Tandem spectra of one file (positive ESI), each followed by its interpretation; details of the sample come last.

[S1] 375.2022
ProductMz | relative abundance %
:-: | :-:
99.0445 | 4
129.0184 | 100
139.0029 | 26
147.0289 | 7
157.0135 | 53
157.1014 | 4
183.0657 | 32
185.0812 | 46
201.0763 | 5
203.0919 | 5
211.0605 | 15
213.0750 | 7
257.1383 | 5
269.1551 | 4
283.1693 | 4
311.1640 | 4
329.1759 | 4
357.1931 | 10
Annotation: C18H31O8+; most likely C18H30O8 as [M+H]+. No structure assigned. Estimated probability 0.89. Retention 6.6 min.
Fragment ions: 99.0445 C5H7O2+ | 129.0184 C5H5O4+ | 147.0289 C5H7O5+ | 157.0135 C6H5O5+ | 157.1014 C12H13+ | 183.0657 C9H11O4+ | 185.0812 C9H13O4+ | 201.0763 C9H13O5+ | 203.0919 C9H15O5+ | 213.0750 C10H13O5+ | 257.1383 C13H21O5+

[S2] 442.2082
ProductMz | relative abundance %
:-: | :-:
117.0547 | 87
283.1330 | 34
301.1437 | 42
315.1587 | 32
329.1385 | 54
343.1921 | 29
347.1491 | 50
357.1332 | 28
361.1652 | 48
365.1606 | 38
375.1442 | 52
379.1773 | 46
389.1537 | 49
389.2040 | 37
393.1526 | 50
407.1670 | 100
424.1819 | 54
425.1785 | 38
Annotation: The ion is C21H32NO9+. Estimated probability 0.99. Retention 6.5 min.
Fragment ions: 117.0547 C5H9O3+ | 283.1330 C18H19O3+ | 301.1437 C18H21O4+ | 315.1587 C19H23O4+ | 329.1385 C19H21O5+ | 347.1491 C19H23O6+ loss of C2H9NO3 | 357.1332 C20H21O6+ loss of CH11NO3 | 361.1652 C20H25O6+ loss of CH7NO3 | 365.1606 C19H25O7+ loss of C2H7NO2 | 375.1442 C20H23O7+ loss of CH9NO2 | 389.2040 C18H31NO8+•

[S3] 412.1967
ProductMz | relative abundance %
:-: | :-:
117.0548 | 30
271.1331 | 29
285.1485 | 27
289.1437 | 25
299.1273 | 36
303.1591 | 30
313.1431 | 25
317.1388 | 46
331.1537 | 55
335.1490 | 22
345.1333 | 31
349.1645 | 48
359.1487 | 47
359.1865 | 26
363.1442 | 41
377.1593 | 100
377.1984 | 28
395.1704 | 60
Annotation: Tentative composition C20H30NO8+. This ion alone may not settle the call. Estimated probability 0.73. Retention 6.4 min.
Fragment ions: 117.0548 C5H9O3+ | 271.1331 C17H19O3+ | 285.1485 C18H21O3+ | 289.1437 C17H21O4+ | 299.1273 C18H19O4+ | 303.1591 C18H23O4+ | 313.1431 C19H21O4+ loss of CH9NO4 | 317.1388 C18H21O5+ loss of C2H9NO3 | 331.1537 C19H23O5+ loss of CH7NO3 | 335.1490 C18H23O6+ loss of C2H7NO2 | 345.1333 C19H21O6+ loss of CH9NO2 | 349.1645 C19H25O6+ loss of CH5NO2 | 359.1487 C20H23O6+ loss of 2 H2O + NH3 | 363.1442 C19H23O7+ loss of CH7NO | 377.1593 C20H25O7+ loss of H2O + NH3 | 395.1704 C20H27O8+ loss of NH3

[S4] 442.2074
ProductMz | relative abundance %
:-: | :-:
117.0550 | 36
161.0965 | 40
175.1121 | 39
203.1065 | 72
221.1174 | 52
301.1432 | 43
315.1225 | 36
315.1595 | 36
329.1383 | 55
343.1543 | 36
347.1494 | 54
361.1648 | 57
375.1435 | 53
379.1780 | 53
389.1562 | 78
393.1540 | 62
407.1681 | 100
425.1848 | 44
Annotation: The ion is C21H32NO9+. Estimated probability 1.00. Retention 6.4 min.
Fragment ions: 117.0550 C5H9O3+ | 161.0965 C11H13O+ | 175.1121 C12H15O+ | 203.1065 C13H15O2+ | 221.1174 C13H17O3+ | 301.1432 C18H21O4+ | 315.1225 C18H19O5+ | 315.1595 C19H23O4+ | 329.1383 C19H21O5+ | 343.1543 C20H23O5+ loss of CH9NO4 | 347.1494 C19H23O6+ loss of C2H9NO3 | 361.1648 C20H25O6+ loss of CH7NO3 | 375.1435 C20H23O7+ loss of CH9NO2 | 393.1540 C20H25O8+ loss of CH7NO

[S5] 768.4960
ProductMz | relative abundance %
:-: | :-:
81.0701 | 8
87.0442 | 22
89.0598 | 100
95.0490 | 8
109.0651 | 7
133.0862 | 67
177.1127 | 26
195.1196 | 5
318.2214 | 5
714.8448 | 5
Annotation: C34H74NO17+; most likely C34H70O17 as [M+NH4]+. No structure assigned. Likely class: Organooxygen compounds. Estimated probability 0.89. Retention 5.9 min.
Fragment ions: 81.0701 C6H9+ | 87.0442 C4H7O2+ | 89.0598 C4H9O2+ | 95.0490 C6H7O+ | 109.0651 C7H9O+ | 133.0862 C6H13O3+ | 177.1127 C8H17O4+ | 318.2214 C23H28N+
Candidates for C34H70O17 [M+NH4]+, with the chance of each: CCC(CO)(COCCOCCOCCOCCOCCOCCOCCO)COCCOCCOCCOCCOCCOCCOCCO (in silico) (0.07) | CCC(COCCOCCOCCOCCO)(COCCOCCOCCOCCOCCO)COCCOCCOCCOCCOCCO (in silico) (0.04) | not listed (0.89)

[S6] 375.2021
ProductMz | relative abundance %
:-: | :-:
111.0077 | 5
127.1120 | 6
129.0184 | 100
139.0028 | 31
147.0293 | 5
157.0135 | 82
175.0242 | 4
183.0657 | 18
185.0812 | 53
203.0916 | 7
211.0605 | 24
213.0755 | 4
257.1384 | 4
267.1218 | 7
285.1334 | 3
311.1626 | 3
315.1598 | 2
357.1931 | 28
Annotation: C18H31O8+; most likely C18H30O8 as [M+H]+. No structure assigned. Estimated probability 0.90. Retention 6.5 min.
Fragment ions: 111.0077 C5H3O3+ | 127.1120 C8H15O+ | 129.0184 C5H5O4+ | 147.0293 C5H7O5+ | 157.0135 C6H5O5+ | 183.0657 C9H11O4+ | 185.0812 C9H13O4+ | 203.0916 C9H15O5+ | 213.0755 C10H13O5+

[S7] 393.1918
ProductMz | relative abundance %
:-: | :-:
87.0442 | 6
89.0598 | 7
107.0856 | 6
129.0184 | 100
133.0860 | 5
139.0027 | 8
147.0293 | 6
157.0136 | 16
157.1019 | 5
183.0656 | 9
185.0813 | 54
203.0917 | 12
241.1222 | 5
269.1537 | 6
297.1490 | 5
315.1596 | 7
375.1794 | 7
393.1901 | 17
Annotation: C21H29O7+; most likely C21H28O7 as [M+H]+. No structure assigned. A better scan would help confirm this. Estimated probability 0.83. Retention 6.6 min.
Fragment ions: 87.0442 C4H7O2+ | 89.0598 C4H9O2+ | 107.0856 C8H11+ | 129.0184 C5H5O4+ | 133.0860 C6H13O3+ | 147.0293 C5H7O5+ | 157.0136 C6H5O5+ | 157.1019 C12H13+ | 183.0656 C9H11O4+ | 185.0813 C9H13O4+ | 203.0917 C9H15O5+ | 241.1222 C16H17O2+ | 269.1537 C18H21O2+ | 297.1490 C19H21O3+ loss of C2H8O4 | 315.1596 C19H23O4+ loss of C2H6O3 | 375.1794 C21H27O6+ loss of H2O | 393.1901 precursor
Candidates for C21H28O7 [M+H]+, with the chance of each: Nothospondin, COC1=C(C)C2CC(=O)OC3CC4C(C)C(O)C(O)C(=O)C4(C)C(C1=O)C32C (0.06) | Picrasin G, COC1=C(C)C2(O)CC(=O)OC3CC4C(C)CC(O)C(=O)C4(C)C(C1=O)C32C (0.05) | COC1=CC(C)C2CC3OC(=O)CC4C(C)(O)C(=O)C(O)C(C2(C)C1=O)C34C (0.04) | COC1C(=O)C=C(C)C2CC3OC(=O)CC4C(C)C(O)C5(O)OCC34C5C21C (0.03) | CC1=CC(=O)C(O)C2(C)C1CC1OC(=O)C(C)C3C(C)C(O)C4(O)OCC13C42 (0.03) | not listed (0.79)

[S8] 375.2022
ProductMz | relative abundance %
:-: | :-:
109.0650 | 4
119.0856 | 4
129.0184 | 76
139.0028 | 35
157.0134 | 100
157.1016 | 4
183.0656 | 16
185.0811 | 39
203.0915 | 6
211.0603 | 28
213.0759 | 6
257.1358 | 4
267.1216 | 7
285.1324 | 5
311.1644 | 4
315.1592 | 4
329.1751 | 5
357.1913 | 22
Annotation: C18H31O8+; most likely C18H30O8 as [M+H]+. No structure assigned. Estimated probability 0.89. Retention 6.7 min.
Fragment ions: 109.0650 C7H9O+ | 129.0184 C5H5O4+ | 157.0134 C6H5O5+ | 183.0656 C9H11O4+ | 185.0811 C9H13O4+ | 203.0915 C9H15O5+ | 213.0759 C10H13O5+ | 357.1913 C18H29O7+ loss of H2O

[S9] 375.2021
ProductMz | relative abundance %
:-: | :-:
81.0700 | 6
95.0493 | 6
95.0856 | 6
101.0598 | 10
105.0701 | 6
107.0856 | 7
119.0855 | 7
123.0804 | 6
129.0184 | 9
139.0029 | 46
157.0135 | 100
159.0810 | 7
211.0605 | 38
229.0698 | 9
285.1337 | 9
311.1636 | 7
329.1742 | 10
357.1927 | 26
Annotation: C18H31O8+; most likely C18H30O8 as [M+H]+. No structure assigned. Likely class: Carboxylic acids and derivatives. A better scan would help confirm this. Estimated probability 0.83. Retention 7.1 min.
Fragment ions: 81.0700 C6H9+ | 95.0493 C6H7O+ | 95.0856 C7H11+ | 101.0598 C5H9O2+ | 105.0701 C8H9+ | 107.0856 C8H11+ | 119.0855 C9H11+ | 123.0804 C8H11O+ | 129.0184 C5H5O4+ | 157.0135 C6H5O5+ | 159.0810 C11H11O+ | 285.1337 C14H21O6+ loss of C4H10O2

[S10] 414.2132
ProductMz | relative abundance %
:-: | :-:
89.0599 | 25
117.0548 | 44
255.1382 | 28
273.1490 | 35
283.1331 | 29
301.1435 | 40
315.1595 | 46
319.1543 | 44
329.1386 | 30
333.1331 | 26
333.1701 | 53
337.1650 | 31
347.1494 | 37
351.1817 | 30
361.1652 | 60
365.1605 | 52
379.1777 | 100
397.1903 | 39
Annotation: C20H32NO8+; most likely C20H28O8 as [M+NH4]+. No structure assigned. Estimated probability 0.97. Retention 6.6 min.
Fragment ions: 89.0599 C4H9O2+ | 117.0548 C5H9O3+ | 255.1382 C17H19O2+ | 273.1490 C17H21O3+ | 283.1331 C18H19O3+ | 301.1435 C18H21O4+ | 315.1595 C19H23O4+ loss of CH9NO4 | 319.1543 C18H23O5+ loss of C2H9NO3 | 329.1386 C19H21O5+ loss of CH11NO3 | 333.1331 C18H21O6+ loss of C2H11NO2 | 333.1701 C19H25O5+ loss of CH7NO3 | 337.1650 C18H25O6+ loss of C2H7NO2 | 347.1494 C19H23O6+ loss of CH9NO2 | 351.1817 C19H27O6+ loss of CH5NO2 | 361.1652 C20H25O6+ loss of 2 H2O + NH3 | 365.1605 C19H25O7+ loss of CH7NO

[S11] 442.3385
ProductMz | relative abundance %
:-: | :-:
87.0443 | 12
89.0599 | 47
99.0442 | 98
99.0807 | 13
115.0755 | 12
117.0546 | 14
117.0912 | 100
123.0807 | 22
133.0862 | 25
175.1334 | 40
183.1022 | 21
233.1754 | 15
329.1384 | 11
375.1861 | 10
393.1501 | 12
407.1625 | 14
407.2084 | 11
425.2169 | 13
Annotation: Tentatively PPG (7), CC(O)COC(C)COC(C)COC(C)COC(C)COC(C)COC(C)CO or a related isomer (C21H44O8, [M+NH4]+). Estimated probability 0.56. Retention 7.1 min.
Fragment ions: 87.0443 C4H7O2+ | 89.0599 C4H9O2+ | 99.0442 C5H7O2+ | 99.0807 C6H11O+ | 115.0755 C6H11O2+ | 117.0546 C5H9O3+ | 117.0912 C6H13O2+ | 123.0807 C8H11O+ | 133.0862 C6H13O3+ | 175.1334 C9H19O3+ | 183.1022 C10H15O3+ | 233.1754 C12H25O4+
Candidates for C21H44O8 [M+NH4]+, with the chance of each: PPG (7), CC(O)COC(C)COC(C)COC(C)COC(C)COC(C)COC(C)CO (0.08) | OCCCOCCCOCCCOCCCOCCCOCCCOCCCO (0.03) | not listed (0.89)

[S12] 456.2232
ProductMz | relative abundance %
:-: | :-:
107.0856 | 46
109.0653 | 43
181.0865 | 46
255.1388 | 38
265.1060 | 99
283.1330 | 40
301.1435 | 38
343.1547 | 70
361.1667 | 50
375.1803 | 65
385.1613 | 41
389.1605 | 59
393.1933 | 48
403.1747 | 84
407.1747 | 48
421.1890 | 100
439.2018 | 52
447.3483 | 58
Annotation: The ion is C22H34NO9+. Estimated probability 0.97. Retention 6.7 min.
Fragment ions: 107.0856 C8H11+ | 109.0653 C7H9O+ | 181.0865 C10H13O3+ | 343.1547 C20H23O5+ | 375.1803 C21H27O6+ loss of CH7NO3 | 389.1605 C21H25O7+ loss of CH9NO2 | 403.1747 C22H27O7+ loss of 2 H2O + NH3

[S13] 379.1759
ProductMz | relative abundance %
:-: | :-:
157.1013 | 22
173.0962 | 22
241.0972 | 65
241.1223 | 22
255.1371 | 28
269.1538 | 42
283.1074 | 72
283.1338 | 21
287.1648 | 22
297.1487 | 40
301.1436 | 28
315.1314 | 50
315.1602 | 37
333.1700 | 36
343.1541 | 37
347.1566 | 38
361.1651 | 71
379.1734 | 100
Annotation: C20H27O7+; most likely C20H26O7 as [M+H]+. No structure assigned. Estimated probability 0.95. Retention 6.4 min.
Fragment ions: 157.1013 C12H13+ | 173.0962 C12H13O+ | 241.1223 C16H17O2+ | 269.1538 C18H21O2+ | 283.1338 C18H19O3+ loss of C2H8O4 | 287.1648 C18H23O3+ loss of C2H4O4 | 297.1487 C19H21O3+ loss of CH6O4 | 301.1436 C18H21O4+ loss of C2H6O3 | 315.1602 C19H23O4+ loss of CH2O2 + H2O | 333.1700 C19H25O5+ loss of CH2O2 | 343.1541 C20H23O5+ loss of 2 H2O | 361.1651 C20H25O6+ loss of H2O | 379.1734 precursor

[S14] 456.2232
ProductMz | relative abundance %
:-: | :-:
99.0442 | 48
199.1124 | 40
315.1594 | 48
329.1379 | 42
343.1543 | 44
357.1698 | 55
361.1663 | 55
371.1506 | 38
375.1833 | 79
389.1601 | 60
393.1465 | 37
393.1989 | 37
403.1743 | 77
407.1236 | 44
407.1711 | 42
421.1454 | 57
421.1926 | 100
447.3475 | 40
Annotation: The ion is C22H34NO9+. Estimated probability 1.00. Retention 6.3 min.
Fragment ions: 99.0442 C5H7O2+ | 199.1124 C14H15O+ | 315.1594 C19H23O4+ | 329.1379 C19H21O5+ | 343.1543 C20H23O5+ | 357.1698 C21H25O5+ loss of CH9NO4 | 361.1663 C20H25O6+ loss of C2H9NO3 | 371.1506 C21H23O6+ loss of CH11NO3 | 389.1601 C21H25O7+ loss of CH9NO2 | 403.1743 C22H27O7+ loss of 2 H2O + NH3 | 407.1711 C21H27O8+ loss of CH7NO

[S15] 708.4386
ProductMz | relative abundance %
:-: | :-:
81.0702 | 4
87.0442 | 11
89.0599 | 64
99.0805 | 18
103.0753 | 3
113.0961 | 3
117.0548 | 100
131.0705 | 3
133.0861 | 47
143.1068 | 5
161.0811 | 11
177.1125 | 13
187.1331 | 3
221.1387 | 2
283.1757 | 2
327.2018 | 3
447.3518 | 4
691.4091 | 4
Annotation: Tentative composition C31H66NO16+. Estimated probability 0.77. Retention 6.3 min.
Fragment ions: 81.0702 C6H9+ | 87.0442 C4H7O2+ | 89.0599 C4H9O2+ | 99.0805 C6H11O+ | 117.0548 C5H9O3+ | 133.0861 C6H13O3+ | 143.1068 C8H15O2+ | 161.0811 C7H13O4+ | 177.1125 C8H17O4+

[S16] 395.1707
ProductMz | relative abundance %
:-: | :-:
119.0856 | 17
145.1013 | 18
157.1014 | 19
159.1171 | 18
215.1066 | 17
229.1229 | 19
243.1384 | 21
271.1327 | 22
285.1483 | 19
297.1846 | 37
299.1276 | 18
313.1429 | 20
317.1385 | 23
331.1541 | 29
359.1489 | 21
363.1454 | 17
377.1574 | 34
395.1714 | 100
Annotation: C20H27O8+; most likely C20H26O8 as [M+H]+. No structure assigned. Estimated probability 0.95. Retention 6.2 min.
Fragment ions: 119.0856 C9H11+ | 145.1013 C11H13+ | 157.1014 C12H13+ | 159.1171 C12H15+ | 215.1066 C14H15O2+ | 229.1229 C15H17O2+ | 243.1384 C16H19O2+ | 271.1327 C17H19O3+ | 285.1483 C18H21O3+ | 299.1276 C18H19O4+ loss of C2H8O4 | 313.1429 C19H21O4+ loss of CH6O4 | 317.1385 C18H21O5+ loss of C2H6O3 | 331.1541 C19H23O5+ loss of CH2O2 + H2O | 359.1489 C20H23O6+ loss of 2 H2O | 363.1454 C19H23O7+ loss of CH4O | 395.1714 precursor

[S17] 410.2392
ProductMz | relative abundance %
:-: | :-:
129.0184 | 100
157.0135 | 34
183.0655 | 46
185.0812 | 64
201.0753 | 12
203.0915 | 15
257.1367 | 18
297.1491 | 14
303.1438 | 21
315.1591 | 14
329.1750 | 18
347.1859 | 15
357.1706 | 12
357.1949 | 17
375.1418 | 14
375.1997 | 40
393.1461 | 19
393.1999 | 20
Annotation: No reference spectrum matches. No confident formula. Low-mass fragments fit 157.0135 C6H5O5+, 129.0184 C5H5O4+. Retention 6.8 min.

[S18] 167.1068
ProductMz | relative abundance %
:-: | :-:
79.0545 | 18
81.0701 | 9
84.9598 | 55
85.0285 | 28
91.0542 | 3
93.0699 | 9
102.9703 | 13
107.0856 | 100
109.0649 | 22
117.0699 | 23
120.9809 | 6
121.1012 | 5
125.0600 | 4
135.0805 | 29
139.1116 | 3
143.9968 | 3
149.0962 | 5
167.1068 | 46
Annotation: C10H15O2+; most likely C10H14O2 as [M+H]+. No structure assigned. Estimated probability 0.73. Retention 6.1 min.
Fragment ions: 79.0545 C6H7+ loss of C4H8O2 | 81.0701 C6H9+ loss of C4H6O2 | 85.0285 C4H5O2+ loss of C6H10 | 93.0699 C7H9+ loss of C3H6O2 | 107.0856 C8H11+ loss of C2H4O2 | 109.0649 C7H9O+ loss of C3H6O | 117.0699 C9H9+ loss of CH6O2 | 121.1012 C9H13+ loss of CH2O2 | 125.0600 C7H9O2+ loss of C3H6 | 135.0805 C9H11O+ loss of CH4O | 149.0962 C10H13O+ loss of H2O | 167.1068 precursor
Candidates for C10H14O2 [M+H]+, with the chance of each: methyl 3-cyclohexylprop-2-ynoate, COC(=O)C#CC1CCCCC1 (0.07) | 3-methoxy-3a,4,5,6,7,7a-hexahydroinden-1-one, COC1=CC(=O)C2CCCCC12 (0.06) | not listed (0.87)

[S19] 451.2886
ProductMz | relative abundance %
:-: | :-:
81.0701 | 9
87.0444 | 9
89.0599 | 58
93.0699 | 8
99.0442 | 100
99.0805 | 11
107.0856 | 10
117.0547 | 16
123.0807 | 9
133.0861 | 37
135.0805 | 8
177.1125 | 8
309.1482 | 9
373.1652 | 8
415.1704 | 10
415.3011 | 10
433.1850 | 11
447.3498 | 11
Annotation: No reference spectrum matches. No confident formula. Low-mass fragments fit 135.0805 C9H11O+, 133.0861 C6H13O3+, 123.0807 C8H11O+, 117.0547 C5H9O3+, 107.0856 C8H11+, 99.0805 C6H11O+, 99.0442 C5H7O2+, 93.0699 C7H9+, 89.0599 C4H9O2+, 87.0444 C4H7O2+, 81.0701 C6H9+. Retention 6.3 min.

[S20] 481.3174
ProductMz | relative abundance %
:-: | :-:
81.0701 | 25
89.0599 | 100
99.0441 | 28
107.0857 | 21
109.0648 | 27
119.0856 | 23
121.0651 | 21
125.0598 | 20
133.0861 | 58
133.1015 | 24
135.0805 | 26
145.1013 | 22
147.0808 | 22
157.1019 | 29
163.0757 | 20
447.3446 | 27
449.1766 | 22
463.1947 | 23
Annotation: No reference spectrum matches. No confident formula. Low-mass fragments fit 157.1019 C12H13+, 145.1013 C11H13+, 135.0805 C9H11O+, 133.1015 C10H13+, 133.0861 C6H13O3+, 125.0598 C7H9O2+, 121.0651 C8H9O+, 119.0856 C9H11+, 109.0648 C7H9O+, 107.0857 C8H11+, 99.0441 C5H7O2+, 89.0599 C4H9O2+, 81.0701 C6H9+. Retention 6.2 min.

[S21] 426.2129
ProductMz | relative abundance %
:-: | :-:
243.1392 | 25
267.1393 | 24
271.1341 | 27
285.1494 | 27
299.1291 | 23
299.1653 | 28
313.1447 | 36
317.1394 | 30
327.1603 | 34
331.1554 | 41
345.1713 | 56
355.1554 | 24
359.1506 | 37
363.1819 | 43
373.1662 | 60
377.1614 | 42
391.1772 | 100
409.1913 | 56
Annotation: C21H32NO8+; most likely C21H28O8 as [M+NH4]+. No structure assigned. Estimated probability 0.95. Retention 6.5 min.
Fragment ions: 267.1393 C18H19O2+ | 285.1494 C18H21O3+ | 299.1291 C18H19O4+ | 299.1653 C19H23O3+ | 313.1447 C19H21O4+ | 317.1394 C18H21O5+ | 327.1603 C20H23O4+ loss of CH9NO4 | 331.1554 C19H23O5+ loss of C2H9NO3 | 345.1713 C20H25O5+ loss of CH7NO3 | 355.1554 C21H23O5+ loss of H9NO3 | 359.1506 C20H23O6+ loss of CH9NO2 | 363.1819 C20H27O6+ loss of CH5NO2 | 373.1662 C21H25O6+ loss of 2 H2O + NH3

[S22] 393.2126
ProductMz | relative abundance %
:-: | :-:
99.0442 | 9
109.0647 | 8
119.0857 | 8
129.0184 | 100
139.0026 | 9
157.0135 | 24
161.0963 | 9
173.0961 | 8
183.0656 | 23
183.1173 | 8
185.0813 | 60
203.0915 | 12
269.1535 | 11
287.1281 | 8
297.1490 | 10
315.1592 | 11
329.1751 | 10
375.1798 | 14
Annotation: Tentative composition C18H33O9+. Estimated probability 0.56. Retention 6.7 min.
Fragment ions: 99.0442 C5H7O2+ | 109.0647 C7H9O+ | 119.0857 C9H11+ | 129.0184 C5H5O4+ | 157.0135 C6H5O5+ | 161.0963 C11H13O+ | 173.0961 C12H13O+ | 183.0656 C9H11O4+ | 183.1173 C14H15+ | 185.0813 C9H13O4+ | 203.0915 C9H15O5+

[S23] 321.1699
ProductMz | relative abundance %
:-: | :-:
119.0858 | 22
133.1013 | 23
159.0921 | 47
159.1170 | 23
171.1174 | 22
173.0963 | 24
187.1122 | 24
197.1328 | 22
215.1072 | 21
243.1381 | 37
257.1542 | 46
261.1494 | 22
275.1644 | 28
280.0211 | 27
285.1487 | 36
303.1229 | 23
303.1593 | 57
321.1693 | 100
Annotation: C18H25O5+; most likely C18H24O5 as [M+H]+. No structure assigned. Estimated probability 0.83. Retention 6.9 min.
Fragment ions: 119.0858 C9H11+ | 133.1013 C10H13+ | 159.1170 C12H15+ | 171.1174 C13H15+ | 173.0963 C12H13O+ | 187.1122 C13H15O+ | 197.1328 C15H17+ | 215.1072 C14H15O2+ | 243.1381 C16H19O2+ loss of C2H6O3 | 257.1542 C17H21O2+ loss of CH2O2 + H2O | 261.1494 C16H21O3+ loss of C2H4O2 | 275.1644 C17H23O3+ loss of CH2O2 | 285.1487 C18H21O3+ loss of 2 H2O | 303.1593 C18H23O4+ loss of H2O | 321.1693 precursor

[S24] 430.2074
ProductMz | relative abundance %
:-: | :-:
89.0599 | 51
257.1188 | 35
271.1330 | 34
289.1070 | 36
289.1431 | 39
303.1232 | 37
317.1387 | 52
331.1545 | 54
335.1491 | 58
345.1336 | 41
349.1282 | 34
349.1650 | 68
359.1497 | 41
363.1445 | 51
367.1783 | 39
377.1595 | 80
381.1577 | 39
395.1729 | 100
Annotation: C20H32NO9+; most likely C20H28O9 as [M+NH4]+. No structure assigned. Estimated probability 0.96. Retention 6.0 min.
Fragment ions: 89.0599 C4H9O2+ | 271.1330 C17H19O3+ | 289.1431 C17H21O4+ | 303.1232 C17H19O5+ | 317.1387 C18H21O5+ | 331.1545 C19H23O5+ loss of CH9NO4 | 335.1491 C18H23O6+ loss of C2H9NO3 | 345.1336 C19H21O6+ loss of CH11NO3 | 349.1282 C18H21O7+ loss of C2H11NO2 | 349.1650 C19H25O6+ loss of CH7NO3 | 359.1497 C20H23O6+ loss of H9NO3 | 363.1445 C19H23O7+ loss of CH9NO2 | 377.1595 C20H25O7+ loss of 2 H2O + NH3

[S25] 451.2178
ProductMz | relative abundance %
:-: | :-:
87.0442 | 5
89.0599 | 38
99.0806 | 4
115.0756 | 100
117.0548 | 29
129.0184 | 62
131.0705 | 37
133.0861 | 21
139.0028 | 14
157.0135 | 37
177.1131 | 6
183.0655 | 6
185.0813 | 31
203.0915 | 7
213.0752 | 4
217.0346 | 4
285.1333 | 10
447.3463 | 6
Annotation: C20H35O11+; most likely C20H34O11 as [M+H]+. No structure assigned. Estimated probability 0.86. Retention 6.7 min.
Fragment ions: 87.0442 C4H7O2+ | 89.0599 C4H9O2+ | 99.0806 C6H11O+ | 115.0756 C6H11O2+ | 117.0548 C5H9O3+ | 129.0184 C5H5O4+ | 131.0705 C6H11O3+ | 133.0861 C6H13O3+ | 157.0135 C6H5O5+ | 177.1131 C8H17O4+ | 183.0655 C9H11O4+ | 185.0813 C9H13O4+ | 203.0915 C9H15O5+ | 213.0752 C10H13O5+ | 217.0346 C8H9O7+ | 285.1333 C14H21O6+

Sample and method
Source given for the study: Coral reef
Setting: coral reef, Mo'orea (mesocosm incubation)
Material: seawater exudate (dissolved organic matter)
Dataset: IIN - Coral Reef Metabolites Moorea
Accession: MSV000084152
